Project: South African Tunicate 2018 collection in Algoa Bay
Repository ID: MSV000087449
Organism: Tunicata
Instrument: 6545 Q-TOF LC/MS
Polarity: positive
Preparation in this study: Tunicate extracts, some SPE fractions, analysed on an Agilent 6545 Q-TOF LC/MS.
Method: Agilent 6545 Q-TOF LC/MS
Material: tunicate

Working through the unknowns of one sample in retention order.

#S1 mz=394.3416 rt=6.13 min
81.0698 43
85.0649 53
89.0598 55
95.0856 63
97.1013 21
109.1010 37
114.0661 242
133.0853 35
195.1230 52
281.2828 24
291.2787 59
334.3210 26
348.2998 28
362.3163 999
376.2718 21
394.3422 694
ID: Tentative formulas, best first: C23H44N3O2+ (score 0.14, explains 85%). Precursor loses CH4O to 362.3163. Small ions: 114.0661 C4H8N3O+, 95.0856 C7H11+, 89.0598 C4H9O2+, 85.0649 C5H9O+.

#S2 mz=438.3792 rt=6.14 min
89.0597 999
107.0703 21
133.0858 752
151.0963 69 C6H15O4+
177.1120 115
195.1225 52 C8H19O5+
239.1487 854 C10H23O6+
ID: C23H52NO6+; most likely C23H48O6 as [M+NH4]+. No structure assigned.
Candidates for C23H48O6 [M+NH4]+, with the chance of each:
2-[2-[2-[2-(2-tridecoxyethoxy)ethoxy]ethoxy]ethoxy]ethanol, CCCCCCCCCCCCCOCCOCCOCCOCCOCCO 0.20
CCCCCCCCCCCC(C)OCCOCCOCCOCCOCCO (in silico) 0.11
something else 0.69

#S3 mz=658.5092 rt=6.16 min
85.1012 136 C6H13+
87.0439 65 C4H7O2+
89.0597 999 C4H9O2+
97.1009 66 C7H13+
103.0388 180 C4H7O3+
117.0905 103 C6H13O2+
133.0859 498 C6H13O3+
177.1127 195 C8H17O4+
184.0735 170 C9H12O4+•
242.0476 40
271.2631 78 C17H35O2+
314.6829 41
383.2239 40
459.2787 47 C20H43O11+
ID: [M+NH4]+ of C33H68O11; a weak lead is C13-Alcohol-10-ethoxylate, CCCCCCCCCCCCCOCCOCCOCCOCCOCCOCCOCCOCCOCCOCCO or something close to it.
Candidates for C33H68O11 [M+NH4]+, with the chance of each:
C13-Alcohol-10-ethoxylate, CCCCCCCCCCCCCOCCOCCOCCOCCOCCOCCOCCOCCOCCOCCO 0.41
CC(C)CCCCCCCCCCOCCOCCOCCOCCOCCOCCOCCOCCOCCOCCO 0.05
something else 0.54

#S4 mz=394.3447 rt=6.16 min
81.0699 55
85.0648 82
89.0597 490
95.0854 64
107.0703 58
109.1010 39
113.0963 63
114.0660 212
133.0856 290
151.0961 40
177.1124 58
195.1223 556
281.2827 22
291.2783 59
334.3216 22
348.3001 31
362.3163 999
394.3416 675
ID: Small ions: 114.0660 C4H8N3O+, 113.0963 C7H13O+, 107.0703 C4H11O3+, 95.0854 C7H11+, 89.0597 C4H9O2+, 85.0648 C5H9O+, 81.0699 C6H9+. Commonly read as 89.0597 (polyethylene glycol unit), though other structures fit.

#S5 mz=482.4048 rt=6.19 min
89.0597 999
133.0858 639
177.1120 184
195.1224 43 C8H19O5+
239.1487 38
283.1749 559 C12H27O7+
ID: C25H56NO7+; most likely C25H52O7 as [M+NH4]+. No structure assigned.
Candidates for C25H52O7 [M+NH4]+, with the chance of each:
CCCCCCCCCCCCCOCCOCCOCCOCCOCCOCCO 0.27
CCCCCCCCCCCC(C)OCCOCCOCCOCCOCCOCCO (in silico) 0.08
something else 0.65

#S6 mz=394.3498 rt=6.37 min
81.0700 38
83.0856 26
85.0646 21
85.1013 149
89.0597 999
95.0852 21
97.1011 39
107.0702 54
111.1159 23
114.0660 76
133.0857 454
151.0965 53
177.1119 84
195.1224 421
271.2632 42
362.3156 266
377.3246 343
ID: Small ions: 133.0857 C6H13O3+, 114.0660 C4H8N3O+, 107.0702 C4H11O3+, 89.0597 C4H9O2+, 85.1013 C6H13+. Commonly read as 133.0857 (polyethylene glycol unit), 89.0597 (polyethylene glycol unit), though other structures fit.

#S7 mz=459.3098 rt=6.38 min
81.0699 123 C6H9+
83.0856 60 C6H11+
93.0698 58 C7H9+
95.0854 266 C7H11+
97.1011 63 C7H13+
105.0698 33
107.0854 102 C8H11+
109.0647 29
109.1011 198 C8H13+
119.0853 31
121.1012 74 C9H13+
123.1167 144 C9H15+
127.0752 59 C7H11O2+
131.0856 35
133.1010 37
135.1166 84 C10H15+
137.1323 33
145.1010 51 C11H13+
147.1164 35
149.1324 128 C11H17+
159.1166 31
163.1479 145 C12H19+
171.1170 35
173.0959 27
177.0911 27
185.1323 52 C14H17+
191.1063 70 C12H15O2+
213.1272 39
217.1220 29
219.1380 27
219.2106 48 C16H27+
231.1378 77 C15H19O2+
315.2315 999 C21H31O2+
333.2420 61 C21H33O3+
ID: C28H43O5+; most likely C28H42O5 as [M+H]+. No structure assigned. Class: Prenol lipids.
Candidates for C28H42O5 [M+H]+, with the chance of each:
Chaxine B, CC(C)C(C)C=CC(C)C1CCC2C(=CC(=O)OC3(C)CCC(O)CC3=O)C(=O)CCC21C 0.36
CC(C)C(C)C=CC(C)C1CCC2C(=CC(=O)OC3CCC(C)(O)C(=O)C3)C(=O)CCC21C 0.13
something else 0.51

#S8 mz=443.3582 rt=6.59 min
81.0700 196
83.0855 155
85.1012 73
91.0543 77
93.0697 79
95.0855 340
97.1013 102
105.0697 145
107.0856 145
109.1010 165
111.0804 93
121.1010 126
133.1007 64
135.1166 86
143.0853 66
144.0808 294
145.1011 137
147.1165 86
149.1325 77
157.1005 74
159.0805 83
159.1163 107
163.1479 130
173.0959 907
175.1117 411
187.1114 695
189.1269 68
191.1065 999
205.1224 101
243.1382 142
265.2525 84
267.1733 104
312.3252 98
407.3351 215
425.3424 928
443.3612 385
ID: Small ions: 163.1479 C12H19+, 159.1163 C12H15+, 157.1005 C12H13+, 149.1325 C11H17+, 147.1165 C11H15+, 145.1011 C11H13+, 144.0808 C10H10N+, 143.0853 C11H11+, 135.1166 C10H15+, 133.1007 C10H13+, 121.1010 C9H13+, 111.0804 C7H11O+, 109.1010 C8H13+, 107.0856 C8H11+, 105.0697 C8H9+, 97.1013 C7H13+, 95.0855 C7H11+, 93.0697 C7H9+, 91.0543 C7H7+, 85.1012 C6H13+, 83.0855 C6H11+, 81.0700 C6H9+.

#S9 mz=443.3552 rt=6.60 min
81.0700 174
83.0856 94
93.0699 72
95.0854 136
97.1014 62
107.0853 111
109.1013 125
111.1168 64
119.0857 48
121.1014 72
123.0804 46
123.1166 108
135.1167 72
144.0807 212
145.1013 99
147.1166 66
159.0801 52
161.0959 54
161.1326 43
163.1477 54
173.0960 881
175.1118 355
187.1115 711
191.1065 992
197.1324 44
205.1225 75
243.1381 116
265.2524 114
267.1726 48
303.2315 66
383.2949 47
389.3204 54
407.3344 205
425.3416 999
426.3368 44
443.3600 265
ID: Precursor loses 2 H2O to 407.3344. Small ions: 163.1477 C12H19+, 147.1166 C11H15+, 145.1013 C11H13+, 144.0807 C10H10N+, 135.1167 C10H15+, 123.1166 C9H15+, 121.1014 C9H13+, 111.1168 C8H15+, 109.1013 C8H13+, 107.0853 C8H11+, 97.1014 C7H13+, 95.0854 C7H11+, 93.0699 C7H9+, 83.0856 C6H11+, 81.0700 C6H9+.

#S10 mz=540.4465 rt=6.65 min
87.0441 30
89.0597 999
133.0858 764
177.1120 191
221.1382 30
239.1487 41 C10H23O6+
283.1747 40
327.2011 424 C14H31O8+
ID: [M+NH4]+ of C28H58O8; a weak lead is CCCCCCCCCCCCCCOCCOCCOCCOCCOCCOCCOCCO or something close to it.
Candidates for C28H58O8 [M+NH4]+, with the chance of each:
CCCCCCCCCCCCCCOCCOCCOCCOCCOCCOCCOCCO 0.61
something else 0.39

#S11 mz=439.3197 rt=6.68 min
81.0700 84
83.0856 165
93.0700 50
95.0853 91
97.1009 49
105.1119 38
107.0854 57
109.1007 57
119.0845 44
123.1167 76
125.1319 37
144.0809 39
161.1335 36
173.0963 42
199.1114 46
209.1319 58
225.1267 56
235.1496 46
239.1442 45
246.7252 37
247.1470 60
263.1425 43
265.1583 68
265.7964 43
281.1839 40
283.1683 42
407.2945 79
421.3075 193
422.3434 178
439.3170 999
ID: Precursor loses H2O to 421.3075, CH4O to 407.2945. Small ions: 144.0809 C10H10N+, 125.1319 C9H17+, 123.1167 C9H15+, 109.1007 C8H13+, 107.0854 C8H11+, 97.1009 C7H13+, 95.0853 C7H11+, 93.0700 C7H9+, 83.0856 C6H11+, 81.0700 C6H9+.

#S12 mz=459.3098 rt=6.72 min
81.0700 79 C6H9+
83.0856 131 C6H11+
93.0698 110 C7H9+
95.0854 98 C7H11+
97.1012 30
105.0698 24
107.0854 118 C8H11+
109.0647 40
109.1011 44 C8H13+
119.0854 28
121.1010 83 C9H13+
123.1166 35
125.1323 82 C9H17+
127.0752 69 C7H11O2+
131.0854 30
133.1013 31
135.1166 65 C10H15+
145.1010 56 C11H13+
147.1167 71 C11H15+
149.1324 440 C11H17+
157.1009 21
163.1480 71 C12H19+
173.0960 57 C12H13O+
185.1325 36
189.0905 22
191.1064 197 C12H15O2+
199.1478 56 C15H19+
219.2107 109 C16H27+
227.1429 39
231.1378 51 C15H19O2+
245.1534 95 C16H21O2+
315.2316 999 C21H31O2+
333.2422 69 C21H33O3+
ID: [M+H]+ of C28H42O5; a weak lead is Chaxine B, CC(C)C(C)C=CC(C)C1CCC2C(=CC(=O)OC3(C)CCC(O)CC3=O)C(=O)CCC21C or something close to it. Class: Prenol lipids.
Candidates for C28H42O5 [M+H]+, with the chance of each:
Chaxine B, CC(C)C(C)C=CC(C)C1CCC2C(=CC(=O)OC3(C)CCC(O)CC3=O)C(=O)CCC21C 0.41
CC(C)C(C)C=CC(C)C1CCC2C(=CC(=O)OC3CCC(C)(O)C(=O)C3)C(=O)CCC21C 0.16
something else 0.43

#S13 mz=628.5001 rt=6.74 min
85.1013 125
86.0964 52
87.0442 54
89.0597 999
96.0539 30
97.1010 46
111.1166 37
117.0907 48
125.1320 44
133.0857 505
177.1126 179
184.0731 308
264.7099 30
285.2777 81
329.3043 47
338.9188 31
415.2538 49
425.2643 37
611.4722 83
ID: Small ions: 133.0857 C6H13O3+, 89.0597 C4H9O2+, 87.0442 C4H7O2+, 86.0964 C5H12N+, 85.1013 C6H13+. Commonly read as 133.0857 (polyethylene glycol unit), 89.0597 (polyethylene glycol unit), though other structures fit.

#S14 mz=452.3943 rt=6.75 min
89.0597 999
107.0701 20
133.0858 744
151.0963 64 C6H15O4+
177.1119 114
195.1223 55 C8H19O5+
239.1487 809 C10H23O6+
ID: [M+NH4]+ of C24H50O6; probably CCCCCCCCCCCCCCOCCOCCOCCOCCOCCO or a near isomer. Class: Organooxygen compounds.
Candidates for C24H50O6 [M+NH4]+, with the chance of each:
CCCCCCCCCCCCCCOCCOCCOCCOCCOCCO 0.75
something else 0.25

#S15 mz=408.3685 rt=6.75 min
89.0597 825
107.0702 77 C4H11O3+
133.0858 433
151.0965 86 C6H15O4+
177.1120 83
195.1225 999 C8H19O5+
ID: [M+NH4]+ of C22H46O5; a weak lead is 2-[2-[2-(2-tetradecoxyethoxy)ethoxy]ethoxy]ethanol, CCCCCCCCCCCCCCOCCOCCOCCOCCO or something close to it.
Candidates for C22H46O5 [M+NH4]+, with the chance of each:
2-[2-[2-(2-tetradecoxyethoxy)ethoxy]ethoxy]ethanol, CCCCCCCCCCCCCCOCCOCCOCCOCCO 0.65
something else 0.35

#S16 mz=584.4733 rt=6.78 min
83.0855 39
85.1013 162 C6H13+
87.0441 50 C4H7O2+
89.0597 999 C4H9O2+
97.1010 48 C7H13+
99.1168 31
111.1167 30
117.0908 62 C6H13O2+
133.0858 630 C6H13O3+
177.1121 213 C8H17O4+
221.1381 24
241.2524 33
283.1739 36
285.2795 89 C18H37O2+
327.2001 35
329.3044 29
371.2271 62 C16H35O9+
567.4438 127 C30H63O9+
584.4731 45 C30H66NO9+ precursor
ID: [M+NH4]+ of C30H62O9; a weak lead is CCCCCCCCCCCCCCOCCOCCOCCOCCOCCOCCOCCOCCO or something close to it.
Candidates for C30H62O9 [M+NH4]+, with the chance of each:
CCCCCCCCCCCCCCOCCOCCOCCOCCOCCOCCOCCOCCO 0.65
something else 0.35
